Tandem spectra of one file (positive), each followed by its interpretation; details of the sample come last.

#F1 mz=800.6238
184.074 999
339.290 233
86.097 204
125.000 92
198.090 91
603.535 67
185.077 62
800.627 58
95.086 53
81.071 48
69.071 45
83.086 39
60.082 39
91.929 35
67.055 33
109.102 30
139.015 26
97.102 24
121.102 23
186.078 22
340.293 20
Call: Best ion formula, uncertain: C45H87NO8P+. A better scan would help confirm this. It comes off at 13.2 min.
Annotated peaks: 69.071 = C5H9+ | 81.071 = C6H9+ | 86.097 = C5H12N+ | 95.086 = C7H11+ | 125.000 = C2H6O4P+ | 184.074 = C5H15NO4P+ | 198.090 = C6H17NO4P+ | 339.290 = C21H39O3+ | 603.535 = C39H71O4+ | 800.627 = precursor

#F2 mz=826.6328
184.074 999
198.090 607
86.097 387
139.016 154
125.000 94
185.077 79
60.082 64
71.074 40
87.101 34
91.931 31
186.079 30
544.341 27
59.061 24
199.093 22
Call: Best ion formula, uncertain: C47H89NO8P+. It comes off at 13.2 min.
Annotated peaks: 60.082 = C3H10N+ | 86.097 = C5H12N+ | 125.000 = C2H6O4P+ | 139.016 = C3H8O4P+ | 184.074 = C5H15NO4P+ | 198.090 = C6H17NO4P+

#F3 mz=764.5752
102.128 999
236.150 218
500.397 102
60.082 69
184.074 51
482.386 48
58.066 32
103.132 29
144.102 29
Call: By mass alone: 102.128 C6H16N+, 60.082 C3H10N+. Formula: undetermined. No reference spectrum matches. It comes off at 13.2 min.

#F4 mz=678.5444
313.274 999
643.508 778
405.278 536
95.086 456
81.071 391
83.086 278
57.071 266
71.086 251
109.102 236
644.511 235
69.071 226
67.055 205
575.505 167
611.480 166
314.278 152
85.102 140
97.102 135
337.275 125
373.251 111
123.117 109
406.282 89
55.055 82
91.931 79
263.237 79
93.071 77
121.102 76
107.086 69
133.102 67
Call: Precursor loses H2O + NH3 to 643.508. By mass alone: 133.102 C10H13+, 123.117 C9H15+, 121.102 C9H13+, 109.102 C8H13+, 107.086 C8H11+, 97.102 C7H13+, 95.086 C7H11+, 93.071 C7H9+, 85.102 C6H13+, 83.086 C6H11+, 81.071 C6H9+, 71.086 C5H11+, 69.071 C5H9+, 67.055 C5H7+, 57.071 C4H9+, 55.055 C4H7+. Formula: undetermined. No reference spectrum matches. It comes off at 13.2 min.

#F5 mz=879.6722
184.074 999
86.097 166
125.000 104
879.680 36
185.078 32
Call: Best ion formula, uncertain: C51H93NO8P+. It comes off at 13.2 min.

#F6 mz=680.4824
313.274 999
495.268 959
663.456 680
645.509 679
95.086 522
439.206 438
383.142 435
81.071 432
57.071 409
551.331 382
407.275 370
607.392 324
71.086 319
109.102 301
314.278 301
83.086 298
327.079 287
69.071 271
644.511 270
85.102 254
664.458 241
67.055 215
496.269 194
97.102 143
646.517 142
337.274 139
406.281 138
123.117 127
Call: Best ion formula, uncertain: C42H67NO4P+. Another ion of the same compound would help confirm this. It comes off at 13.2 min.
Annotated peaks: 57.071 = C4H9+ | 67.055 = C5H7+ | 69.071 = C5H9+ | 71.086 = C5H11+ | 81.071 = C6H9+ | 83.086 = C6H11+ | 85.102 = C6H13+ | 95.086 = C7H11+ | 97.102 = C7H13+ | 109.102 = C8H13+ | 123.117 = C9H15+ | 327.079 = C18H16O4P+ | 383.142 = C22H24O4P+ | 407.275 = C24H40O3P+ | 439.206 = C26H32O4P+ | 495.268 = C30H40O4P+ | 551.331 = C34H48O4P+ | 607.392 = C38H56O4P+ loss of C4H11N | 663.456 = C42H64O4P+ loss of NH3

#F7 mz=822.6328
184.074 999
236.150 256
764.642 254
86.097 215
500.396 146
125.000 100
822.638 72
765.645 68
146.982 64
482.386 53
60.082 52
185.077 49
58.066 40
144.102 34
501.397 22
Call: Probably PC O-40:5, C48H88NO7P, as [M+H]+. It comes off at 13.2 min.
Annotated peaks: 60.082 = C3H10N+ | 86.097 = C5H12N+ | 125.000 = C2H6O4P+ | 184.074 = C5H15NO4P+ | 822.638 = precursor

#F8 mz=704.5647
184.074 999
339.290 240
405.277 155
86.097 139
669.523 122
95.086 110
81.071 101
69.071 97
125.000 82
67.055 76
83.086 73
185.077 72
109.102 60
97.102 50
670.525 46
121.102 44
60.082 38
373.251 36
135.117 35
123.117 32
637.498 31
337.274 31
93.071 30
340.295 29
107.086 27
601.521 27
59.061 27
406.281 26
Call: By mass alone: 109.102 C8H13+, 95.086 C7H11+, 86.097 C5H12N+, 83.086 C6H11+, 81.071 C6H9+, 69.071 C5H9+, 67.055 C5H7+. Tentative formulas, best first: C39H79NO7P+ 0.21. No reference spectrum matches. It comes off at 13.2 min.

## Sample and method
Species: Homo sapiens
Acquired on: Q-Exactive
Study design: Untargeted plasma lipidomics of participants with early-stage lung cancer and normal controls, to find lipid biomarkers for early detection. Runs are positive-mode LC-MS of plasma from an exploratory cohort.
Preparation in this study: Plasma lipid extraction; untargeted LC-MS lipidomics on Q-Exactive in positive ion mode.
Material: plasma
Clinical group: normal control
Method: positive mode LC-MS, Q-Exactive
Project: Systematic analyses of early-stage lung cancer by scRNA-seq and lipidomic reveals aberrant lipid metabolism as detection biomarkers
